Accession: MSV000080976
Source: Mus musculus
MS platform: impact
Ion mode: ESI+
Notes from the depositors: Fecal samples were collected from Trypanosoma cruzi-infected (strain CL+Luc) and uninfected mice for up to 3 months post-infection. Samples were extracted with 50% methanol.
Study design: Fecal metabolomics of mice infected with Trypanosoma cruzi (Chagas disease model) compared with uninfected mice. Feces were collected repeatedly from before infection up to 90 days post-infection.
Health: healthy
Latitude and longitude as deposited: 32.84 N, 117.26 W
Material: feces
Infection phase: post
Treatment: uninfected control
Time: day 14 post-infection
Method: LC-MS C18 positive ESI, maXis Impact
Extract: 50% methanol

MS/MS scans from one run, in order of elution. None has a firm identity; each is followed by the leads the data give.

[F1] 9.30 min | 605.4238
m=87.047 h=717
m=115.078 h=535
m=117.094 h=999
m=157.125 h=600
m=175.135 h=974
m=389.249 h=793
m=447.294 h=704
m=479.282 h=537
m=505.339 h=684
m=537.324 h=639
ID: By mass alone: 157.125 C9H17O2+.

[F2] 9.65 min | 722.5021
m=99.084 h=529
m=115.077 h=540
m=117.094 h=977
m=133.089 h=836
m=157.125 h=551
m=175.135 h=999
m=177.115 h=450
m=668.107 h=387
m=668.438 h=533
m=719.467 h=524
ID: By mass alone: 157.125 C9H17O2+, 115.077 C6H11O2+.

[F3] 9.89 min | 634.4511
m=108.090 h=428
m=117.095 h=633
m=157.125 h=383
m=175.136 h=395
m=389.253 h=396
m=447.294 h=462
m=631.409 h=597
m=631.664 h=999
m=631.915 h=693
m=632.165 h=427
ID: By mass alone: 157.125 C9H17O2+.

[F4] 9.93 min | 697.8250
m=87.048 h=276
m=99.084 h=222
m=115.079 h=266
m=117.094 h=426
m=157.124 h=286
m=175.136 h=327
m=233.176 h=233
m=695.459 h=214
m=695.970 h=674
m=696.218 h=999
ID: By mass alone: 157.124 C9H17O2+.

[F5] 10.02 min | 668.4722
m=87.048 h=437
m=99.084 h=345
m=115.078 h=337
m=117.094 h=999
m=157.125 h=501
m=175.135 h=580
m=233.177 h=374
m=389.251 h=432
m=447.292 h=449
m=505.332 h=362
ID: By mass alone: 157.125 C9H17O2+.

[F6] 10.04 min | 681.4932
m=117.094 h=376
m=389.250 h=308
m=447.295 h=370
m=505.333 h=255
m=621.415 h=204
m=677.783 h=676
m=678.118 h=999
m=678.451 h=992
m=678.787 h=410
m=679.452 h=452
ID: Unassigned.

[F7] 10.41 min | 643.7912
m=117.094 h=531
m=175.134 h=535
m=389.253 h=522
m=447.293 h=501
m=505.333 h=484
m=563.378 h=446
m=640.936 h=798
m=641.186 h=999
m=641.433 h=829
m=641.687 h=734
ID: Unknown.

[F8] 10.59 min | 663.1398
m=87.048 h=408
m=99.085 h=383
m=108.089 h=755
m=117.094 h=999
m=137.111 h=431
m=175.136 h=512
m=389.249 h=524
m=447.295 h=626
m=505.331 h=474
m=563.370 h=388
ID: Unknown.

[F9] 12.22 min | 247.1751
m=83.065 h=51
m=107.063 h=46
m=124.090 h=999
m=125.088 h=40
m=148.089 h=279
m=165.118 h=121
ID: Possibly a dimer of the ion at 124.090. Formula candidates: C13H27O2S+ (score 0.17, explains 40%).

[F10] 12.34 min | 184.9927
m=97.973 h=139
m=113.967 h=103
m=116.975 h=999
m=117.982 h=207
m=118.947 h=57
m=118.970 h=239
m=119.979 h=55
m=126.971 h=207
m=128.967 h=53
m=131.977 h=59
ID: Reads as inorganic or metal-containing ion. Estimated probability 0.80.

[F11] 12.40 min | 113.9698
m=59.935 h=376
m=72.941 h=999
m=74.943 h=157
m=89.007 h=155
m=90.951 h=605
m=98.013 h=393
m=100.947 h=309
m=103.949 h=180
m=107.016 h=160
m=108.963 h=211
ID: Reads as inorganic or metal-containing ion. Estimated probability 0.80.
